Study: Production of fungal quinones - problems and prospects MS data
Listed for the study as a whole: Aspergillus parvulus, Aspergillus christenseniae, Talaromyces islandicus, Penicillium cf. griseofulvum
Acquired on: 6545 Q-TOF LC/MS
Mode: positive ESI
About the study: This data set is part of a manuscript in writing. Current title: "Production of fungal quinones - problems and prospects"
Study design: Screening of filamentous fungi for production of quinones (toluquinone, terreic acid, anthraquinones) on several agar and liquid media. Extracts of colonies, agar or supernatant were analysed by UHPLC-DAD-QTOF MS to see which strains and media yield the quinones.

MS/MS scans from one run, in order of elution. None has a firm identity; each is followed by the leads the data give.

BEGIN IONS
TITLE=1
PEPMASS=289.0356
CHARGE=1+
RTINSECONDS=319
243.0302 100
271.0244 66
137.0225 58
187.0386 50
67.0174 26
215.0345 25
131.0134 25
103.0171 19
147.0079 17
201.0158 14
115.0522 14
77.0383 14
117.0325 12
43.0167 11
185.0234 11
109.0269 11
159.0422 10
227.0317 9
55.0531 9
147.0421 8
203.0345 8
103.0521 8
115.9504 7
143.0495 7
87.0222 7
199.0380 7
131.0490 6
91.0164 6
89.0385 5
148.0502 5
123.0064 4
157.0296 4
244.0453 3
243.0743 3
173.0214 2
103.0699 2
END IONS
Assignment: Ion C14H9O7+, likely [M+H]+ of C14H8O7; structure open.
Peak formulas, by exact mass: 227.0317 = C13H7O4+ (loss of CH2O3); 203.0345 = C11H7O4+ (loss of C3H2O3); 199.0380 = C12H7O3+ (loss of C2H2O4); 187.0386 = C11H7O3+; 143.0495 = C10H7O+; 137.0225 = C7H5O3+; 117.0325 = C8H5O+; 89.0385 = C7H5+; 77.0383 = C6H5+; 67.0174 = C4H3O+; 43.0167 = C2H3O+
Candidates for C14H8O7 [M+H]+, with the chance of each: Cc1cc(=O)c2c(O)c3c(=O)oc(C(=O)O)cc3cc2o1 (in silico), p=10%; O=C(O)c1c(O)c(O)cc2oc3cccc(O)c3c(=O)c12 (in silico), p=3%; not listed, p=87%

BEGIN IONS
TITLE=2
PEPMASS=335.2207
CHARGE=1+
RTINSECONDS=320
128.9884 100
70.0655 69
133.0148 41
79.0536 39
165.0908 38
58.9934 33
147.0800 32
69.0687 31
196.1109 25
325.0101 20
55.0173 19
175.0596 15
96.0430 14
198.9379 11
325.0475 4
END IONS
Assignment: Small ions: 79.0536 C6H7+, 70.0655 C4H8N+, 69.0687 C5H9+, 55.0173 C3H3O+. Often a marker: 70.0655 (proline immonium); isomers are possible.

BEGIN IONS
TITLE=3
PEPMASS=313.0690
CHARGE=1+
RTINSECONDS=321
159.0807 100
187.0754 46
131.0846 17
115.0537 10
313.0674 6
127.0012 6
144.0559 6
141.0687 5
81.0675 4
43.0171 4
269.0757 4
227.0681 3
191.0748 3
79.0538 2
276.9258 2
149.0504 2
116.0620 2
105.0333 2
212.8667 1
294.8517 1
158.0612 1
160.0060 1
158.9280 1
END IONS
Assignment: Ion C15H14NaO6+, likely [M+Na]+ of C15H14O6; structure open. This scan alone may not settle the call.
Peak formulas, by exact mass: 313.0674 = precursor; 187.0754 = C12H11O2+; 159.0807 = C11H11O+; 141.0687 = C11H9+; 131.0846 = C10H11+; 127.0012 = C5H3O4+; 115.0537 = C9H7+
Candidates for C15H14O6 [M+Na]+, with the chance of each: Plumericin, CC=C1C(=O)OC23C=CC4C(C(=O)OC)=COC(OC12)C43, p=16%; not listed, p=84%

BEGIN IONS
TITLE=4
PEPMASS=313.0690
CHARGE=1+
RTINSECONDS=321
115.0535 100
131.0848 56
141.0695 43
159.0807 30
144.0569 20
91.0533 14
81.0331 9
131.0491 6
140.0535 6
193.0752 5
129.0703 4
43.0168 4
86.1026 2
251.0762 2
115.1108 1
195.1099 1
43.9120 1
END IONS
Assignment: Ion C15H14NaO6+, likely [M+Na]+ of C15H14O6; structure open. This scan alone may not settle the call.
Peak formulas, by exact mass: 159.0807 = C11H11O+; 144.0569 = C10H8O+•; 141.0695 = C11H9+; 131.0848 = C10H11+; 131.0491 = C9H7O+; 129.0703 = C10H9+; 115.0535 = C9H7+; 91.0533 = C7H7+; 81.0331 = C5H5O+
Candidates for C15H14O6 [M+Na]+, with the chance of each: Plumericin, CC=C1C(=O)OC23C=CC4C(C(=O)OC)=COC(OC12)C43, p=16%; not listed, p=84%

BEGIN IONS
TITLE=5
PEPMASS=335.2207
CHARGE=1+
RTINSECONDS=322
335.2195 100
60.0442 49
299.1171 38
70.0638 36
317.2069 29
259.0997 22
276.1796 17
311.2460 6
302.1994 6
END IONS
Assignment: Neutral losses: H2O to 317.2069. Small ions: 70.0638 C4H8N+, 60.0442 C2H6NO+. Often a marker: 70.0638 (proline immonium); isomers are possible.

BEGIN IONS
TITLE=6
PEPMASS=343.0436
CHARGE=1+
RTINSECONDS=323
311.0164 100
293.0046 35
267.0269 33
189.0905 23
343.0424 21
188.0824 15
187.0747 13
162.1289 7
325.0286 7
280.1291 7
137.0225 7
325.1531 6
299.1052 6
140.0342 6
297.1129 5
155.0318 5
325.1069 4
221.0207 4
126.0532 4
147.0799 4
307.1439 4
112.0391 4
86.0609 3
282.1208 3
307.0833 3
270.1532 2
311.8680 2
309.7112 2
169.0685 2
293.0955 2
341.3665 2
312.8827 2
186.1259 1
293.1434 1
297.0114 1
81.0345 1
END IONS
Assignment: Ion C15H12NaO8+, likely [M+Na]+ of C15H12O8; structure open.
Peak formulas, by exact mass: 343.0424 = precursor; 325.0286 = C15H10NaO7+ (loss of H2O); 311.0164 = C14H8NaO7+ (loss of CH4O); 188.0824 = C12H12O2+•; 187.0747 = C12H11O2+; 137.0225 = C7H5O3+

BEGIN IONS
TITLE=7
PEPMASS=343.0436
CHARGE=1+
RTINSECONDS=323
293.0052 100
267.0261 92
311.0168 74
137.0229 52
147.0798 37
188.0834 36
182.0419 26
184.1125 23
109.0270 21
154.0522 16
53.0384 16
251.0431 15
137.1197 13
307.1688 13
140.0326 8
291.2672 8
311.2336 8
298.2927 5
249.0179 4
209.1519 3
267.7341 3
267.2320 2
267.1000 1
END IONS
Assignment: Ion formula probably C15H12NaO8+.
Peak formulas, by exact mass: 311.0168 = C14H8NaO7+ (loss of CH4O); 188.0834 = C12H12O2+•; 137.0229 = C7H5O3+; 109.0270 = C6H5O2+; 53.0384 = C4H5+
Candidates for C15H12O8 [M+Na]+, with the chance of each: COC1OC(C)=Cc2oc3cc(O)c(O)c(C(=O)O)c3c(=O)c21, p=10%; not listed, p=90%

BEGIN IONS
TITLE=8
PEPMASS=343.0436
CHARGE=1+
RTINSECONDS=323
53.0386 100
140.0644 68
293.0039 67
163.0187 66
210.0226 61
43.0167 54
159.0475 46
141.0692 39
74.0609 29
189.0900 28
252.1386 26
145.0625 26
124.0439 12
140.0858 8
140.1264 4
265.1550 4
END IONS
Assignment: The ion is C15H12NaO8+. This scan alone may not settle the call.

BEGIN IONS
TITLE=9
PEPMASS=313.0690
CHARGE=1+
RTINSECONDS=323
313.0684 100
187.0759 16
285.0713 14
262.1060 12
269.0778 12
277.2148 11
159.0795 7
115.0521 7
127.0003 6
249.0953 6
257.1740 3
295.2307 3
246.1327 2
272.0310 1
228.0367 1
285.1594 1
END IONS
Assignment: Ion C15H14NaO6+, likely [M+Na]+ of C15H14O6; structure open.

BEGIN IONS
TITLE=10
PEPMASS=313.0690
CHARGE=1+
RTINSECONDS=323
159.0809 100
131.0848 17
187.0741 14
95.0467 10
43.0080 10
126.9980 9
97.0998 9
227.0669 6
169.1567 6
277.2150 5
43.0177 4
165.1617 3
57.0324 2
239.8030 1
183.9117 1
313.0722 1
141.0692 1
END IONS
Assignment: Ion C15H14NaO6+, likely [M+Na]+ of C15H14O6; structure open. This scan alone may not settle the call.
Peak formulas, by exact mass: 227.0669 = C12H12NaO3+ (loss of C3H2O3); 187.0741 = C12H11O2+; 159.0809 = C11H11O+; 131.0848 = C10H11+; 95.0467 = C4H8NaO+
Candidates for C15H14O6 [M+Na]+, with the chance of each: Plumericin, CC=C1C(=O)OC23C=CC4C(C(=O)OC)=COC(OC12)C43, p=16%; not listed, p=84%

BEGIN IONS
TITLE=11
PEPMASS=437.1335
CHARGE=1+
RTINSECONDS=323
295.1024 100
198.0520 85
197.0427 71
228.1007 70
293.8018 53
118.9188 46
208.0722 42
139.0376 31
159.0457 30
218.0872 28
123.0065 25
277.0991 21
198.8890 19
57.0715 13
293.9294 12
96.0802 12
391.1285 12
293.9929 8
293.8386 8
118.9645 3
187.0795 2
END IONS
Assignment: Ion C21H22N2NaO7+, likely [M+Na]+ of C21H22N2O7; structure open. This scan alone may not settle the call.
Peak formulas, by exact mass: 295.1024 = C15H16N2NaO3+; 228.1007 = C14H14NO2+; 208.0722 = C12H11NNaO+; 198.0520 = C10H9NNaO2+; 197.0427 = C9H9O5+; 139.0376 = C7H7O3+; 96.0802 = C6H10N+

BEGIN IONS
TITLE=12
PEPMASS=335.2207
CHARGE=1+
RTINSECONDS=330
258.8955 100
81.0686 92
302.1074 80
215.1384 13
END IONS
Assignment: Ion formula probably C18H32NaO4+. This scan alone may not settle the call. Much of the strong signal is not assigned to this ion.

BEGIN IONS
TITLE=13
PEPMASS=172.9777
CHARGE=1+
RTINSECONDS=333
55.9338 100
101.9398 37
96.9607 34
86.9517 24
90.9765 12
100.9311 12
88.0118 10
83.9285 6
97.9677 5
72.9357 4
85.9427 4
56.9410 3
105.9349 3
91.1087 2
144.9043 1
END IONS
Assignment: Reads as inorganic or metal-containing ion.

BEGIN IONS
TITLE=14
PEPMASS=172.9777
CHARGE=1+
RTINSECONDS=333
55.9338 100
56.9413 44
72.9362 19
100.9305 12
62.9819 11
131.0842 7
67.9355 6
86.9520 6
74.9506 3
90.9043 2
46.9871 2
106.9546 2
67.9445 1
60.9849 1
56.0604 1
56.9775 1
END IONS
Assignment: Reads as inorganic or metal-containing ion.

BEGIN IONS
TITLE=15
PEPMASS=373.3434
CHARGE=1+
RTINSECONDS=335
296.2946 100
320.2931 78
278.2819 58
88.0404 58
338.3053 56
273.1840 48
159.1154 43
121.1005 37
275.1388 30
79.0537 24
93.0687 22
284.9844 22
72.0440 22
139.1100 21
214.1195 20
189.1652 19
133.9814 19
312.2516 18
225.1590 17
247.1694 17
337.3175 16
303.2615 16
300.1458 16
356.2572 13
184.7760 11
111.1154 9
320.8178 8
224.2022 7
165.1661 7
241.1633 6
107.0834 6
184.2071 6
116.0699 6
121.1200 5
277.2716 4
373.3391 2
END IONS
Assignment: Ion formula probably C21H45N2O3+.
Peak formulas, by exact mass: 373.3391 = precursor; 338.3053 = C21H40NO2+ (loss of H2O + NH3); 320.2931 = C21H38NO+ (loss of 2 H2O + NH3); 303.2615 = C16H35N2O3+ (loss of C5H10); 296.2946 = C19H38NO+ (loss of C2H7NO2); 278.2819 = C19H36N+ (loss of C2H9NO3); 159.1154 = C12H15+; 121.1005 = C9H13+; 116.0699 = C5H10NO2+; 111.1154 = C8H15+; 93.0687 = C7H9+; 79.0537 = C6H7+; 72.0440 = C3H6NO+
Candidates for C21H41NO3 [M+NH4]+, with the chance of each: 3-(1-hydroxyhexadecyl)-N,N-dimethyloxirane-2-carboxamide, CCCCCCCCCCCCCCCC(O)C1OC1C(=O)N(C)C, p=8%; N-[(E,3S,4R)-1,4-dihydroxynonadec-5-en-3-yl]acetamide, CCCCCCCCCCCCCC=CC(O)C(CCO)NC(C)=O, p=6%; 3-(1-hydroxyoctadecyl)oxirane-2-carboxamide, CCCCCCCCCCCCCCCCCC(O)C1OC1C(N)=O, p=4%; not listed, p=82%

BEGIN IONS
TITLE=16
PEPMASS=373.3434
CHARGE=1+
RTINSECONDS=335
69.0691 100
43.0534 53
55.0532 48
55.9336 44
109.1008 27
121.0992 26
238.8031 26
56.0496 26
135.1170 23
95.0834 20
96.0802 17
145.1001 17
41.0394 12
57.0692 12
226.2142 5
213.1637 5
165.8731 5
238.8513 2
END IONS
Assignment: Ion C21H45N2O3+, likely [M+H]+ of C21H44N2O3; structure open. This scan alone may not settle the call.
Peak formulas, by exact mass: 226.2142 = C14H28NO+; 145.1001 = C11H13+; 135.1170 = C10H15+; 109.1008 = C8H13+; 96.0802 = C6H10N+; 69.0691 = C5H9+; 57.0692 = C4H9+; 56.0496 = C3H6N+; 55.0532 = C4H7+; 43.0534 = C3H7+; 41.0394 = C3H5+
